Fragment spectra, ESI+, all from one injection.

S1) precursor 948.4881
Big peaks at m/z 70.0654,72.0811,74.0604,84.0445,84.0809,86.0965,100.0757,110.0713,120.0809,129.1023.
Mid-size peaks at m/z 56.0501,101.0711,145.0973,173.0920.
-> Small ions: 173.0920 C7H13N2O3+, 145.0973 C6H13N2O2+, 120.0809 C8H10N+, 110.0713 C5H8N3+, 101.0711 C4H9N2O+, 100.0757 C5H10NO+, 86.0965 C5H12N+, 84.0809 C5H10N+, 84.0445 C4H6NO+, 74.0604 C3H8NO+, 72.0811 C4H10N+, 70.0654 C4H8N+, 56.0501 C3H6N+. No confident formula. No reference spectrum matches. RT = 243 s

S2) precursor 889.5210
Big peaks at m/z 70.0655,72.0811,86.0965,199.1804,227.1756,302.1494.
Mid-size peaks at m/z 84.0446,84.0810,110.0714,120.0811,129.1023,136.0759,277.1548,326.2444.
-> [M+H]+ of C47H68N8O9; a weak lead is CC(C)CC(N)C(=O)NC(CC(C)C)C(=O)NC(C(=O)NC(C(=O)NC(Cc1ccc(O)cc1)C(=O)N1CCCC1C(=O)NC(Cc1c[nH]c2ccccc12)C(=O)O)C(C)C)C(C)C or something close to it. Estimated probability 0.63. RT = 243 s.
Peak formulas, by exact mass: 70.0655 C4H8N+ | 72.0811 C4H10N+ | 84.0446 C4H6NO+ | 84.0810 C5H10N+ | 86.0965 C5H12N+ | 110.0714 C5H8N3+ | 120.0811 C8H10N+ | 136.0759 C8H10NO+ | 199.1804 C11H23N2O+ | 227.1756 C12H23N2O2+ | 277.1548 C15H21N2O3+ | 302.1494 C16H20N3O3+ | 326.2444 C17H32N3O3+
Structure candidates for C47H68N8O9 [M+H]+, most likely first: 63% CC(C)CC(N)C(=O)NC(CC(C)C)C(=O)NC(C(=O)NC(C(=O)NC(Cc1ccc(O)cc1)C(=O)N1CCCC1C(=O)NC(Cc1c[nH]c2ccccc12)C(=O)O)C(C)C)C(C)C | 37% none of these

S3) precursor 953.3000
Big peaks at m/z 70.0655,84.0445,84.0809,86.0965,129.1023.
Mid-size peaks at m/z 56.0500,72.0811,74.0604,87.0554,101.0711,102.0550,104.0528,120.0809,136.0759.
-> Small ions: 136.0759 C8H10NO+, 120.0809 C8H10N+, 102.0550 C4H8NO2+, 101.0711 C4H9N2O+, 87.0554 C3H7N2O+, 86.0965 C5H12N+, 84.0809 C5H10N+, 84.0445 C4H6NO+, 74.0604 C3H8NO+, 72.0811 C4H10N+, 70.0655 C4H8N+, 56.0500 C3H6N+. No confident formula. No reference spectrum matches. RT = 244 s

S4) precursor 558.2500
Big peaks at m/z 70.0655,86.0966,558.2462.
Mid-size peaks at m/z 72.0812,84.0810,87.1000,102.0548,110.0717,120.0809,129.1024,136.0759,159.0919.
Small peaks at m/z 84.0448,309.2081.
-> Small ions: 159.0919 C10H11N2+, 136.0759 C8H10NO+, 120.0809 C8H10N+, 102.0548 C4H8NO2+, 86.0966 C5H12N+, 84.0810 C5H10N+, 72.0812 C4H10N+, 70.0655 C4H8N+. Candidate ion formulas, none certain: C21H40N3O14+ 0.28. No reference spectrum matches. RT = 245 s

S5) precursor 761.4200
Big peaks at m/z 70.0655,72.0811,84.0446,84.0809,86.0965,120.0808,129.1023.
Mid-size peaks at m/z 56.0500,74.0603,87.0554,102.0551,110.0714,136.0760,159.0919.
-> Small ions: 159.0919 C10H11N2+, 136.0760 C8H10NO+, 120.0808 C8H10N+, 110.0714 C5H8N3+, 102.0551 C4H8NO2+, 87.0554 C3H7N2O+, 86.0965 C5H12N+, 84.0809 C5H10N+, 84.0446 C4H6NO+, 74.0603 C3H8NO+, 72.0811 C4H10N+, 70.0655 C4H8N+, 56.0500 C3H6N+. No confident formula. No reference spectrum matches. RT = 246 s

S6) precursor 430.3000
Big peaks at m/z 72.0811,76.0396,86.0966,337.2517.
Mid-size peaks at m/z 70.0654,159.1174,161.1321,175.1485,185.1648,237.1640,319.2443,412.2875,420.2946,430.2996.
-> Small ions: 161.1321 C12H17+, 159.1174 C12H15+, 86.0966 C5H12N+, 76.0396 C2H6NO2+, 72.0811 C4H10N+, 70.0654 C4H8N+. Candidate ion formulas, none certain: C23H44NO4S+ 0.17. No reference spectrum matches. RT = 247 s

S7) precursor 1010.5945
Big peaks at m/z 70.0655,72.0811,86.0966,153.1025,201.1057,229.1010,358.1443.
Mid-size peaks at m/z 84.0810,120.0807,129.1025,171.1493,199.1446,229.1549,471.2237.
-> Small ions: 171.1493 C9H19N2O+, 153.1025 C8H13N2O+, 120.0807 C8H10N+, 86.0966 C5H12N+, 84.0810 C5H10N+, 72.0811 C4H10N+, 70.0655 C4H8N+. No confident formula. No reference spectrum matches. RT = 248 s

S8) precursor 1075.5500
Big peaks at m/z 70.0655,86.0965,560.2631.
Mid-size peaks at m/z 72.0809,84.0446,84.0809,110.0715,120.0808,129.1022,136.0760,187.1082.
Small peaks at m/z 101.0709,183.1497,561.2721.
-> Small ions: 136.0760 C8H10NO+, 120.0808 C8H10N+, 110.0715 C5H8N3+, 86.0965 C5H12N+, 84.0809 C5H10N+, 84.0446 C4H6NO+, 72.0809 C4H10N+, 70.0655 C4H8N+. No confident formula. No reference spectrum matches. RT = 249 s

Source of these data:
Sample origin: Mus musculus
Mass spectrometer: Q Exactive
This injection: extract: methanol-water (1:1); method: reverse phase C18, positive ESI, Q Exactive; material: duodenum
Data set: ABX 3D Mouse Plates 1-16
Accession: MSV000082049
